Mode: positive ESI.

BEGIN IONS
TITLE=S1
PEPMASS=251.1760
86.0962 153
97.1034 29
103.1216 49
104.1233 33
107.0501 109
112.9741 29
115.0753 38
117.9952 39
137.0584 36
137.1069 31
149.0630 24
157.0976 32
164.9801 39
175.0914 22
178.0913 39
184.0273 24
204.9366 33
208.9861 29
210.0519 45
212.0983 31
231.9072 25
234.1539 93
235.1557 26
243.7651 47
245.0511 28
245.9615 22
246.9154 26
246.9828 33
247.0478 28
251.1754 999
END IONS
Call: C14H23N2O2+; most likely C14H22N2O2 as [M+H]+. No structure assigned. RT = 0.9 min

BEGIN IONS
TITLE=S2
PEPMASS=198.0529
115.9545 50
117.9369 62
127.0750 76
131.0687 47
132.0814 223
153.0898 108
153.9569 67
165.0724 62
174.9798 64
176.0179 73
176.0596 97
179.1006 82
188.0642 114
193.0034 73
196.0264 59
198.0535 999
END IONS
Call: Composition C10H9NNaO2+; not identified further. This ion alone may not settle the call. RT = 2.9 min

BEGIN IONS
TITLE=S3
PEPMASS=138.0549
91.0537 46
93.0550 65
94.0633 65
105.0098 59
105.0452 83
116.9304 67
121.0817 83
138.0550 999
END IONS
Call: Tentative composition C7H8NO2+. RT = 0.7 min

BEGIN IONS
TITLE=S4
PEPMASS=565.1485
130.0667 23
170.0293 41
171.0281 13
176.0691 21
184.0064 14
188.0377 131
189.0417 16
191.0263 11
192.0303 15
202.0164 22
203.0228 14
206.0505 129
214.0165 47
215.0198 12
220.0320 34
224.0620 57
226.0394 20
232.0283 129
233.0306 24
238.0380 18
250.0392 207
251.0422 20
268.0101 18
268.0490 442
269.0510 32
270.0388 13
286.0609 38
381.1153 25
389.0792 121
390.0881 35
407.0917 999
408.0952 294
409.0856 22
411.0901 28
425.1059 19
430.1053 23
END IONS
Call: Ranked ion formulas (unconfirmed): C25H29N2O11S+ (98% of fragment height). RT = 2.9 min

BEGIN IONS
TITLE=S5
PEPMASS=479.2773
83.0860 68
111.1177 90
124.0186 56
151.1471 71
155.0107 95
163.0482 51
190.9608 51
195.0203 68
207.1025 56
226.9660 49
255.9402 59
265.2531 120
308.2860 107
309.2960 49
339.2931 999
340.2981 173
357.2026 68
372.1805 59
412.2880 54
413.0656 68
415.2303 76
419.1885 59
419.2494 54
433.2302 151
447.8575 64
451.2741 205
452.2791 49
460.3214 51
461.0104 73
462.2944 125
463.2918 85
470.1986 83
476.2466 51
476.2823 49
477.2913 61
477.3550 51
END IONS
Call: Tentative composition C23H44O8P+. Some main peaks are unassigned, so the spectrum may be mixed. RT = 6.2 min

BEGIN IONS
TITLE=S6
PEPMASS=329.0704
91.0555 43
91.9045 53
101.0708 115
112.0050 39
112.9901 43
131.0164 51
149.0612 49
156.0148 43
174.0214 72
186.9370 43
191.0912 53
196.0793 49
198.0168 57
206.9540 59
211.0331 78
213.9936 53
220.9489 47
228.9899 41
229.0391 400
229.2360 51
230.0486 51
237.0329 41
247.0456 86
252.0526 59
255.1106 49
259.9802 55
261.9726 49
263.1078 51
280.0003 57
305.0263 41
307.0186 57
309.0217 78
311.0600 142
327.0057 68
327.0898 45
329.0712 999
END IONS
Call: Neutral losses: H2O to 311.0600. Small ions: 101.0708 C4H9N2O+, 91.0555 C7H7+. RT = 2.7 min

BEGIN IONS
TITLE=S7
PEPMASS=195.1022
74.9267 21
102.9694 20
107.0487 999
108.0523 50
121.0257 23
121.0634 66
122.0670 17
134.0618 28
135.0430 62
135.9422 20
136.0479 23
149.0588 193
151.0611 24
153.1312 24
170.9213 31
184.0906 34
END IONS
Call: Ranked ion formulas (unconfirmed): C11H15O3+ (44% of fragment height). Top candidate: [M+H]+ of C11H14O3. If C11H15O3+: fragments: 149.0588 C9H9O2+, 135.0430 C8H7O2+, 107.0487 C7H7O+. RT = 3.7 min

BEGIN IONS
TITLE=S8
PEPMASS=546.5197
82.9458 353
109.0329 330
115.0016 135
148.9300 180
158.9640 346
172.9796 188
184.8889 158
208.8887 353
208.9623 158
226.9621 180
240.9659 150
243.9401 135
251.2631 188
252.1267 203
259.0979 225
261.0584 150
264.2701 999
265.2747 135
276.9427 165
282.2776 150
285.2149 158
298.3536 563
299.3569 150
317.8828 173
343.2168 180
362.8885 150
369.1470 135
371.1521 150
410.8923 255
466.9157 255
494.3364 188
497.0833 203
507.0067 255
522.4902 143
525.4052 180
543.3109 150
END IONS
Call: Small ions: 115.0016 C4H3O4+. RT = 9.8 min

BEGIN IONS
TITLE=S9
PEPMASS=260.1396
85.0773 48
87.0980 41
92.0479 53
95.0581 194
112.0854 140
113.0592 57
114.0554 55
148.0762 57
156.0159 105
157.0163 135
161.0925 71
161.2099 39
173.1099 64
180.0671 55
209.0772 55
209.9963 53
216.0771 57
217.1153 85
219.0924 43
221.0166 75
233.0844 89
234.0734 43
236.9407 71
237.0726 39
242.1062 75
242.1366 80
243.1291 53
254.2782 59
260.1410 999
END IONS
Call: Tentative composition C14H18N3O2+. This scan alone may not settle the call. RT = 0.7 min

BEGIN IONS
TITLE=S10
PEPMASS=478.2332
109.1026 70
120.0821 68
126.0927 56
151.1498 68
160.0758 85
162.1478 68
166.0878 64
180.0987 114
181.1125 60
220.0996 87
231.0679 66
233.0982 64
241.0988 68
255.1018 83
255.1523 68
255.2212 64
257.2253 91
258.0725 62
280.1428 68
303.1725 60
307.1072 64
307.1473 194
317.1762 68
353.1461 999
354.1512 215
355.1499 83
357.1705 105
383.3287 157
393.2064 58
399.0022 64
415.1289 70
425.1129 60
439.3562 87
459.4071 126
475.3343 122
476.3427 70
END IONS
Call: Small ions: 162.1478 C8H20NO2+, 126.0927 C7H12NO+, 120.0821 C8H10N+. RT = 4.3 min

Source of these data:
Organism or sample type: Homo sapiens
Mass spectrometer: impact
This injection: material: feces; clinical group: healthy; method: C18 reverse phase, ESI positive, Maxis Impact HD; extract: ethanol-water (9:1); time: day 6
Title: Malawi Legume Study
Accession: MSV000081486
